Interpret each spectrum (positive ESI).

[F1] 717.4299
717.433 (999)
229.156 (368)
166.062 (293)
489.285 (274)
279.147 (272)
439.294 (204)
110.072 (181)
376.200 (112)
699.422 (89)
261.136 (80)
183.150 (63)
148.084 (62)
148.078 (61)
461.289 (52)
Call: No annotation. Eluted at 8.8 min.

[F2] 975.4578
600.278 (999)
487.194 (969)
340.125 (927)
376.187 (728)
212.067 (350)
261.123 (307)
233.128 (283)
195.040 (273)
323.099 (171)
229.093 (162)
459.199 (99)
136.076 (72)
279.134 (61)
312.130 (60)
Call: Fragments: 600.278 C28H38N7O8+, 261.123 C14H17N2O3+, 233.128 C13H17N2O2+, 212.067 C8H10N3O4+. Best ion formula, uncertain: C47H63N10O13+. (p = 0.60). Eluted at 8.9 min.

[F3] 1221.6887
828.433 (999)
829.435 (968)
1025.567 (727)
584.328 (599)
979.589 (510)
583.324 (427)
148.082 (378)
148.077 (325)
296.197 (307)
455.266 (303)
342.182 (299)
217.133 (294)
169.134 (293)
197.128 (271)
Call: Fragments with one fitting formula: 169.134 C9H17N2O+. Eluted at 8.9 min.

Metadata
Sample origin: Escherichia coli
Instrument: Orbitrap Fusion Lumos
Study design: Escherichia coli BL21(DE3) expressing a Bifidobacterium bile salt hydrolase is grown overnight with bile acids. Two sets were tested: unconjugated cholic and deoxycholic acid (CD) and conjugated taurocholic and glycocholic acid (TG). Untreated cultures and medium-only controls are included.
Preparation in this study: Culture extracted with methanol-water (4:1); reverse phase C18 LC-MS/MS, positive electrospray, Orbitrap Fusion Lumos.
This injection: material: bacterial culture; genotype: expressing Bifidobacterium bile salt hydrolase; extract: methanol-water (4:1); method: C18 reverse phase, positive ESI, Orbitrap Fusion Lumos; strain: BL21(DE3); bile acid set: unconjugated (CD); treatment: untreated
Data set: Bile salt hydrolase (BSH) recombinant Escherichia coli treated with Cholic acid / Deoxycholic acid, and Taurocholic acid / Glyocholic acid
Keywords: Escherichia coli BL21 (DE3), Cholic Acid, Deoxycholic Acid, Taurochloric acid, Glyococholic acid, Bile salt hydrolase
